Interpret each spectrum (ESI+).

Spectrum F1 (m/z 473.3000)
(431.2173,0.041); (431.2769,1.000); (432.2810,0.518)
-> Best ion formula, uncertain: C27H41N2O5+. Another ion of the same compound would help confirm this. RT 4.6 min.

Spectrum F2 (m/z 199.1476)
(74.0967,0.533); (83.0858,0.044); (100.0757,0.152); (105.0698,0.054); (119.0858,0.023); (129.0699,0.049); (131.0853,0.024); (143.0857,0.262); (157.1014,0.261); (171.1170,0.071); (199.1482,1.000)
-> Best ion formula, uncertain: C15H19+. RT 4.6 min.

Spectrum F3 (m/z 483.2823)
(62.0485,0.024); (75.0267,0.382); (78.9162,0.026); (84.0806,0.031) <C5H10N+>; (86.0966,0.128) <C5H12N+>; (92.0529,0.054); (150.0531,0.106) <C6H9NNaO2+>; (169.0951,0.037) <C6H14N2NaO2+>; (176.1072,0.056) <C11H14NO+>; (188.1437,0.035) <C13H18N+>; (219.0873,0.145) <C10H14NNaO3+•>; (269.1156,0.033) <C15H18NaO3+>; (284.1262,0.196) <C15H19NNaO3+>; (289.1921,0.045); (346.1523,0.046); (359.1595,0.065); (368.1829,0.066) <C20H27NNaO4+>; (429.3045,0.038); (438.2618,0.408) <C25H37NNaO4+ (CH3NO lost)>; (439.2630,0.058); (446.3098,0.038); (483.2826,1.000) <C26H40N2NaO5+ (precursor)>
-> C26H40N2NaO5+; most likely C26H40N2O5 as [M+Na]+. No structure assigned. Another ion of the same compound would help confirm this. RT 4.6 min.

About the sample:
Species: Mus musculus
Instrument: Q Exactive
Study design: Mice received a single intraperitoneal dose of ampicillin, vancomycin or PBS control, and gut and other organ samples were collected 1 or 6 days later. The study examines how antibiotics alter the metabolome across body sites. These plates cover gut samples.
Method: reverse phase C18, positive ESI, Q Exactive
Material: esophagus
Extract: methanol-water (1:1)
Title: ABX 3D Mouse Plates 1-16
